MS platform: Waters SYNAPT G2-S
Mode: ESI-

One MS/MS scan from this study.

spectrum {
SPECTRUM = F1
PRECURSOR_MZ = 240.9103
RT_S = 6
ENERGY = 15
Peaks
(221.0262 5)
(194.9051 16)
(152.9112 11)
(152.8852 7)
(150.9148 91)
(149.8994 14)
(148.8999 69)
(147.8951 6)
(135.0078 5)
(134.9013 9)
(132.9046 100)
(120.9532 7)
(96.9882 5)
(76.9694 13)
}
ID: Reads as inorganic or metal-containing ion. Confidence 0.80.
